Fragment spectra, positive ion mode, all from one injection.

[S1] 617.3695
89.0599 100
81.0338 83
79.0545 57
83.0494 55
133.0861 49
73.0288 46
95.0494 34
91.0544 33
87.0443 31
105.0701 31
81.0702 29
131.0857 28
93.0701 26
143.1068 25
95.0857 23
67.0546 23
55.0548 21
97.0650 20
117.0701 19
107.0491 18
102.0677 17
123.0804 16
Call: Formula candidates: C35H53O9+ 0.21. Fragments with one fitting formula: 143.1068 C8H15O2+, 131.0857 C10H11+, 123.0804 C8H11O+, 117.0701 C9H9+, 107.0491 C7H7O+, 105.0701 C8H9+, 97.0650 C6H9O+, 95.0857 C7H11+, 95.0494 C6H7O+, 93.0701 C7H9+, 91.0544 C7H7+, 89.0599 C4H9O2+, 87.0443 C4H7O2+, 83.0494 C5H7O+, 81.0702 C6H9+, 81.0338 C5H5O+, 79.0545 C6H7+, 73.0288 C3H5O2+, 67.0546 C5H7+. Possible markers: 91.0544 (benzyl or tropylium), 89.0599 (polyethylene glycol unit). tR 278 s.

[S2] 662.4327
143.1069 100 C8H15O2+ from *CCOC(=O)CCCCC
89.0599 22 C4H9O2+ from *CCOCCO
133.0861 12
81.0337 11 C5H5O+
79.0545 7 C6H7+
83.0494 6 C5H7O+
95.0493 4 C6H7O+
105.0701 4 C8H9+
91.0544 4 C7H7+
87.0442 4 C4H7O2+
144.1103 4
81.0701 4
131.0857 4
93.0700 3
71.0859 3
177.1125 3
95.0856 3
67.0547 3
55.0548 3
99.0806 2
73.0287 2
107.0492 2
Call: [M+NH4]+ of C30H60O14, probably CCCCCC(=O)OCCOCCOCCOCCOCCOCCOCCOCCOCCOCCOCCOCCO. Likely class: Fatty Acyls. tR 277 s.
Chance of each structure for C30H60O14 [M+NH4]+: CCCCCC(=O)OCCOCCOCCOCCOCCOCCOCCOCCOCCOCCOCCOCCO (0.71); other (0.29)

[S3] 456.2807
143.1069 100 C8H15O2+
89.0599 29 C4H9O2+
73.0287 21 C3H5O2+
133.0860 12
87.0442 11 C4H7O2+
133.1012 9
103.0393 8 C4H7O3+
80.0546 7
102.0678 7
157.1007 6 C12H13+
117.0702 6 C9H9+
79.0545 6 C6H7+
335.1465 6
93.0701 5 C7H9+
275.1257 5
81.0701 5 C6H9+
58.0417 5
83.0494 5 C5H7O+
395.1681 5
124.0809 5
95.0857 5 C7H11+
144.1104 4
Call: Tentatively CCCCCC(=O)OCCOCCOCCOCCOCCOCCOCC(=O)O or a related isomer (C20H38O10, [M+NH4]+). tR 271 s.
Chance of each structure for C20H38O10 [M+NH4]+: CCCCCC(=O)OCCOCCOCCOCCOCCOCCOCC(=O)O (0.36); other (0.64)

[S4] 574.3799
143.1067 100 C8H15O2+ from *CCOC(=O)CCCCC
89.0598 18 C4H9O2+ from *CCOCCO
133.0860 10
144.1102 4
73.0287 3
71.0858 3
87.0441 2
177.1123 2
81.0336 2
99.0805 2
187.1328 2
79.0544 1
102.0676 1
83.0493 1
Call: [M+NH4]+ of C26H52O12, probably CCCCCC(=O)OCCOCCOCCOCCOCCOCCOCCOCCOCCOCCO. tR 273 s.
Chance of each structure for C26H52O12 [M+NH4]+: CCCCCC(=O)OCCOCCOCCOCCOCCOCCOCCOCCOCCOCCO (0.73); other (0.27)

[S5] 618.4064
143.1068 100 C8H15O2+ from *CCOC(=O)CCCCC
89.0598 20 C4H9O2+ from *CCOCCO
133.0860 11
144.1102 4
81.0337 3
71.0858 3
87.0442 3
177.1123 2
83.0493 2
73.0287 2
99.0805 2
79.0545 2
187.1329 2
95.0492 2
81.0701 1
91.0543 1
131.0855 1
93.0700 1
105.0700 1
67.0546 1
Call: [M+NH4]+ of C28H56O13, probably CCCCCC(=O)OCCOCCOCCOCCOCCOCCOCCOCCOCCOCCOCCO. tR 275 s.
Chance of each structure for C28H56O13 [M+NH4]+: CCCCCC(=O)OCCOCCOCCOCCOCCOCCOCCOCCOCCOCCOCCO (0.72); CCC(C)(C)C(=O)OCCOCCOCCOCCOCCOCCOCCOCCOCCOCCOCCO (0.03); other (0.25)

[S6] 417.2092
417.2086 100 C18H34NaO9+ precursor
319.1367 30 C12H24NaO8+
89.0598 16 C4H9O2+
359.2047 11 C16H32NaO7+
133.0862 6
121.0751 5
73.0286 3 C3H5O2+
105.0696 3 C8H9+
87.0440 3 C4H7O2+
91.0540 3 C7H7+
93.0698 3 C7H9+
275.1090 3
261.1296 3
177.1115 2
79.0542 2 C6H7+
133.1008 2
95.0492 1 C6H7O+
320.1384 1
119.0855 1 C9H11+
131.0854 1 C10H11+
83.0493 1 C5H7O+
107.0858 1 C8H11+
Call: Ion C18H34NaO9+, likely [M+Na]+ of C18H34O9; structure open. tR 268 s.
Chance of each structure for C18H34O9 [M+Na]+: CCCCCC(=O)OCCOCCOCCOCCOCCOCC(=O)O (0.10); other (0.90)

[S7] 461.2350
461.2361 100 C20H38NaO10+ precursor
89.0598 20 C4H9O2+
403.2309 18 C18H36NaO8+
363.1625 13 C14H28NaO9+
133.0860 7
87.0441 5 C4H7O2+
73.0287 4 C3H5O2+
319.1372 4 C12H24NaO8+
81.0336 4 C5H5O+
79.0543 3 C6H7+
131.0854 3 C10H11+
102.0675 3
83.0492 3 C5H7O+
105.0697 3 C8H9+
93.0699 2 C7H9+
95.0492 2 C6H7O+
121.0752 2
67.0546 2 C5H7+
91.0544 2 C7H7+
81.0701 2 C6H9+
117.0699 2 C9H9+
90.0631 1
Call: Best ion formula, uncertain: C20H38NaO10+. tR 270 s.
Chance of each structure for C20H38O10 [M+Na]+: CCCCCC(=O)OCCOCCOCCOCCOCCOCCOCC(=O)O (0.18); other (0.82)

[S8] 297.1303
297.1302 100 C13H22NaO6+ precursor
95.0856 90 C7H11+
237.1100 40 C11H18NaO4+
119.0856 32 C9H11+
159.1171 17 C12H15+
91.0542 14 C7H7+
177.1276 14 C12H17O+
93.0699 11 C7H9+
67.0546 11 C5H7+
105.0699 10 C8H9+
215.1286 9 C11H19O4+
131.0856 9 C10H11+
133.1013 9
155.1063 9 C9H15O2+
107.0855 9 C8H11+
135.1168 8 C10H15+
117.0699 8 C9H9+
81.0702 8 C6H9+
237.1465 6
79.0544 5 C6H7+
96.0891 3
89.0597 3
Call: Ion C13H22NaO6+, likely [M+Na]+ of C13H22O6; structure open. tR 274 s.
Chance of each structure for C13H22O6 [M+Na]+: (3,5-diacetyloxy-2,4-dimethylpentyl) acetate, CC(=O)OCC(C)C(OC(C)=O)C(C)COC(C)=O (0.05); 2,2-bis(acetyloxymethyl)pentyl acetate, CCCC(COC(C)=O)(COC(C)=O)COC(C)=O (0.05); 4,7-diacetyloxyheptyl acetate, CC(=O)OCCCC(CCCOC(C)=O)OC(C)=O (0.04); other (0.86)

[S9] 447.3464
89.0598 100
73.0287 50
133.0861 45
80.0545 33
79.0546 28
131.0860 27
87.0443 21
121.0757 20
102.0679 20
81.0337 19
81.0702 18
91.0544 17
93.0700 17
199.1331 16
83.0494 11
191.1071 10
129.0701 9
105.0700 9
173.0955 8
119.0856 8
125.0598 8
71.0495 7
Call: Fragments with one fitting formula: 131.0860 C10H11+, 129.0701 C10H9+, 125.0598 C7H9O2+, 121.0757 C7H9N2+, 119.0856 C9H11+, 105.0700 C8H9+, 93.0700 C7H9+, 91.0544 C7H7+, 89.0598 C4H9O2+, 87.0443 C4H7O2+, 83.0494 C5H7O+, 81.0702 C6H9+, 81.0337 C5H5O+, 79.0546 C6H7+, 73.0287 C3H5O2+, 71.0495 C4H7O+. Possible markers: 91.0544 (benzyl or tropylium), 89.0598 (polyethylene glycol unit). tR 271 s.

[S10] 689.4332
143.1069 100 C8H15O2+
81.0337 50 C5H5O+
89.0599 36 C4H9O2+
79.0545 35 C6H7+
83.0493 30 C5H7O+
95.0492 21 C6H7O+
91.0543 19 C7H7+
131.0856 19 C10H11+
81.0701 18 C6H9+
105.0700 18 C8H9+
133.0861 18
93.0700 17 C7H9+
97.0649 12 C6H9O+
95.0856 12 C7H11+
107.0492 12 C7H7O+
67.0546 12 C5H7+
117.0700 11 C9H9+
119.0857 10 C9H11+
55.0548 10 C4H7+
87.0443 10 C4H7O2+
123.0806 9 C8H11O+
133.1011 9
Call: Best ion formula, uncertain: C32H65O15+. The call may need more than this one scan. tR 279 s.
Chance of each structure for C32H64O15 [M+H]+: C=CCOCCOCCOCCOCCOCCOCCOCCOCCOCCOCCOCCOCCOCCOCCOC (0.24); other (0.76)

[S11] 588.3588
143.1069 100 C8H15O2+
89.0599 44 C4H9O2+
133.0861 23
73.0288 22 C3H5O2+
81.0338 22 C5H5O+
103.0391 18 C4H7O3+
87.0442 17 C4H7O2+
79.0545 16 C6H7+
83.0494 16 C5H7O+
95.0493 10 C6H7O+
91.0543 10 C7H7+
81.0701 9 C6H9+
93.0700 9 C7H9+
95.0856 8 C7H11+
131.0857 8 C10H11+
105.0699 8 C8H9+
102.0678 8
177.1125 7
67.0547 7 C5H7+
80.0546 7
55.0548 6 C4H7+
117.0698 6 C9H9+
Call: Tentatively CCCCCC(=O)OCCOCCOCCOCCOCCOCCOCCOCCOCCOCC(=O)O or a related isomer (C26H50O13, [M+NH4]+). tR 277 s.
Chance of each structure for C26H50O13 [M+NH4]+: CCCCCC(=O)OCCOCCOCCOCCOCCOCCOCCOCCOCCOCC(=O)O (0.29); other (0.71)

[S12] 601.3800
143.1068 100 C8H15O2+
89.0598 88 C4H9O2+
133.0861 40
73.0287 36 C3H5O2+
81.0337 31 C5H5O+
79.0545 24 C6H7+
83.0493 22 C5H7O+
87.0442 21 C4H7O2+
80.0545 15
102.0676 14
213.1487 14 C12H21O3+
95.0492 13 C6H7O+
91.0543 13 C7H7+
81.0701 13 C6H9+
131.0856 12 C10H11+
177.1125 11
105.0701 11 C8H9+
93.0699 11 C7H9+
55.0548 10 C4H7+
67.0546 10 C5H7+
95.0856 9 C7H11+
117.0700 9 C9H9+
Call: Ion C28H57O13+, likely [M+H]+ of C28H56O13; structure open. tR 276 s.
Chance of each structure for C28H56O13 [M+H]+: CCCCCC(=O)OCCOCCOCCOCCOCCOCCOCCOCCOCCOCCOCCO (0.34); CCC(C)(C)C(=O)OCCOCCOCCOCCOCCOCCOCCOCCOCCOCCOCCO (0.07); other (0.59)

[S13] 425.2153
143.1069 100 C8H15O2+
425.2173 93 C20H34NaO8+ precursor
89.0599 65 C4H9O2+
365.1954 47 C20H29O6+
305.1724 45 C16H26NaO4+
73.0287 27 C3H5O2+
121.0756 27
133.0859 27
79.0544 23 C6H7+
213.1490 21 C12H21O3+
93.0701 20 C7H9+
87.0443 19 C4H7O2+
83.0495 18 C5H7O+
81.0701 18 C6H9+
134.0834 17
145.1015 16 C11H13+
245.1529 16
95.0858 15 C7H11+
105.0697 14 C8H9+
131.0857 14 C10H11+
95.0492 14 C6H7O+
67.0546 13 C5H7+
Call: Ion C20H34NaO8+, likely [M+Na]+ of C20H34O8; structure open. A better scan would help confirm this. tR 268 s.

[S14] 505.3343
505.3360 100 C24H50NaO9+ precursor
89.0599 44 C4H9O2+
133.0863 15
73.0288 14 C3H5O2+
81.0336 11 C5H5O+
87.0441 11 C4H7O2+
79.0545 11 C6H7+
83.0494 10 C5H7O+
80.0544 9
131.0857 8 C10H11+
93.0699 7 C7H9+
91.0543 6 C7H7+
95.0493 6 C6H7O+
105.0698 5 C8H9+
81.0701 5 C6H9+
121.0753 5
95.0856 5 C7H11+
67.0546 4 C5H7+
107.0854 4 C8H11+
133.1012 4
71.0492 4 C4H7O+
124.0807 3
Call: Ion C24H50NaO9+, likely [M+Na]+ of C24H50O9; structure open. This ion alone may not settle the call. tR 275 s.

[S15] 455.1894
455.1884 100 C20H32NaO10+ precursor
395.1678 73 C18H28NaO8+
335.1469 64 C16H24NaO6+
89.0598 63 C4H9O2+
128.0833 58
133.1013 58
275.1255 50 C14H20NaO4+
175.1118 42 C12H15O+
215.1046 34 C12H16NaO2+
211.0940 27 C9H16NaO4+
73.0288 24 C3H5O2+
193.1225 22 C12H17O2+
119.0856 21 C9H11+
93.0702 20 C7H9+
95.0857 20 C7H11+
133.0861 19
147.1171 18 C11H15+
267.1199 17 C12H20NaO5+
105.0700 16 C8H9+
229.1436 15 C12H21O4+
131.0855 15 C10H11+
91.0543 12 C7H7+
Call: Ion C20H32NaO10+, likely [M+Na]+ of C20H32O10; structure open. tR 273 s.
Chance of each structure for C20H32O10 [M+Na]+: 5,6,7,8-tetraacetyloxydodecanoic acid, CCCCC(OC(C)=O)C(OC(C)=O)C(OC(C)=O)C(CCCC(=O)O)OC(C)=O (0.20); other (0.80)

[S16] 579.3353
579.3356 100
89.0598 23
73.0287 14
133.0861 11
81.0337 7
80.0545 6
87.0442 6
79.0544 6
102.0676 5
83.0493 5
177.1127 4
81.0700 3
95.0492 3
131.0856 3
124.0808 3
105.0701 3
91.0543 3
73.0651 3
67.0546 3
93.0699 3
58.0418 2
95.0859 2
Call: Formula candidates: C32H51O7S+ 0.61. If C32H51O7S+: fragment formulas: 131.0856 C10H11+, 105.0701 C8H9+, 95.0859 C7H11+, 95.0492 C6H7O+, 93.0699 C7H9+, 91.0543 C7H7+, 87.0442 C4H7O2+, 83.0493 C5H7O+, 81.0700 C6H9+, 81.0337 C5H5O+, 79.0544 C6H7+, 73.0651 C4H9O+, 73.0287 C3H5O2+, 67.0546 C5H7+. tR 273 s.

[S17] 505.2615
89.0598 100 C4H9O2+
505.2632 73 C22H42NaO11+ precursor
133.0860 49
73.0287 33 C3H5O2+
87.0444 24 C4H7O2+
83.0493 23 C5H7O+
79.0544 21 C6H7+
81.0338 17 C5H5O+
131.0852 15 C10H11+
81.0700 15 C6H9+
93.0698 12 C7H9+
95.0855 12 C7H11+
91.0541 12 C7H7+
105.0699 11 C8H9+
97.0648 11 C6H9O+
447.2553 11
133.1013 10
119.0855 10 C9H11+
177.1122 10
80.0546 10
90.0631 10
55.0546 9 C4H7+
Call: Ion C22H42NaO11+, likely [M+Na]+ of C22H42O11; structure open. This ion alone may not settle the call. tR 274 s.

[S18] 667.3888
667.3886 100 C30H60NaO14+ precursor
81.0337 72 C5H5O+
79.0545 50 C6H7+
89.0599 45 C4H9O2+
83.0493 44 C5H7O+
95.0493 32 C6H7O+
91.0544 30 C7H7+
131.0857 27 C10H11+
105.0700 27 C8H9+
81.0701 26 C6H9+
93.0700 25 C7H9+
133.0860 21
67.0546 20 C5H7+
107.0492 18 C7H7O+
97.0650 17 C6H9O+
55.0548 17 C4H7+
73.0287 16 C3H5O2+
95.0856 16 C7H11+
123.0805 16 C8H11O+
117.0699 16 C9H9+
119.0858 15 C9H11+
87.0442 14 C4H7O2+
Call: Ion C30H60NaO14+, likely [M+Na]+ of C30H60O14; structure open. This ion alone may not settle the call. tR 277 s.

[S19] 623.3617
623.3623 100 C28H56NaO13+ precursor
89.0598 23 C4H9O2+
81.0337 21 C5H5O+
79.0545 17 C6H7+
83.0493 15 C5H7O+
133.0861 11
73.0287 11 C3H5O2+
95.0492 10 C6H7O+
91.0543 10 C7H7+
105.0700 9 C8H9+
93.0700 8 C7H9+
87.0442 8 C4H7O2+
81.0701 7 C6H9+
67.0546 7 C5H7+
131.0855 7 C10H11+
107.0492 6 C7H7O+
95.0856 6 C7H11+
97.0649 6 C6H9O+
55.0548 6 C4H7+
119.0856 5 C9H11+
117.0699 5 C9H9+
102.0677 5
Call: Ion C28H56NaO13+, likely [M+Na]+ of C28H56O13; structure open. This ion alone may not settle the call. tR 275 s.

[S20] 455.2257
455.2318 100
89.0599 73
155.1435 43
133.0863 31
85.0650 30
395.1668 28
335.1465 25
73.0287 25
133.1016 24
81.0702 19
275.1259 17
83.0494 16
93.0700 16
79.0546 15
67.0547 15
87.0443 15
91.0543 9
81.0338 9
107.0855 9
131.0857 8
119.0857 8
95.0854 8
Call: Formula candidates: C21H36NaO9+ 0.12. Fragments with one fitting formula: 155.1435 C10H19O+, 131.0857 C10H11+, 119.0857 C9H11+, 107.0855 C8H11+, 95.0854 C7H11+, 93.0700 C7H9+, 91.0543 C7H7+, 89.0599 C4H9O2+, 87.0443 C4H7O2+, 85.0650 C5H9O+, 83.0494 C5H7O+, 81.0702 C6H9+, 81.0338 C5H5O+, 79.0546 C6H7+, 73.0287 C3H5O2+, 67.0547 C5H7+. Possible markers: 89.0599 (polyethylene glycol unit). tR 278 s.

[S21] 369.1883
369.1883 100 C17H30NaO7+ precursor
309.1675 42 C15H26NaO5+
132.0114 30
81.0702 24 C6H9+
249.1473 21 C13H22NaO3+
107.0858 21 C8H11+
67.0547 21 C5H7+
93.0699 20 C7H9+
79.0546 19 C6H7+
95.0855 17 C7H11+
131.0856 14 C10H11+
149.1328 14 C11H17+
121.1013 14 C9H13+
116.0708 13
105.0701 13 C8H9+
308.1653 13
109.1013 12 C8H13+
322.1840 12
91.0545 12 C7H7+
119.0855 10 C9H11+
89.0599 9 C4H9O2+
97.0650 9 C6H9O+
Call: Ion C17H30NaO7+, likely [M+Na]+ of C17H30O7; structure open. tR 279 s.

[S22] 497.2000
117.0701 100 C9H9+
497.1992 91 C22H34NaO11+ precursor
89.0599 77 C4H9O2+
437.1781 77 C20H30NaO9+
377.1582 51 C18H26NaO7+
175.1118 44 C12H15O+
95.0492 42 C6H7O+
73.0287 40 C3H5O2+
133.0860 36
133.1013 32
131.0856 30 C10H11+
317.1360 29 C16H22NaO5+
157.1016 24 C12H13+
91.0545 21 C7H7+
83.0494 21 C5H7O+
87.0442 20 C4H7O2+
105.0701 20 C8H9+
79.0546 16 C6H7+
81.0336 16 C5H5O+
129.0698 15 C10H9+
257.1156 15 C14H18NaO3+
102.0680 14
Call: Ion C22H34NaO11+, likely [M+Na]+ of C22H34O11; structure open. tR 268 s.

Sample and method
Species: Homo sapiens
Instrument: Q Exactive
Material: feces
Method: C18 RP-UHPLC Q Exactive positive
Extract: 100% water
Swab type: S1
Project: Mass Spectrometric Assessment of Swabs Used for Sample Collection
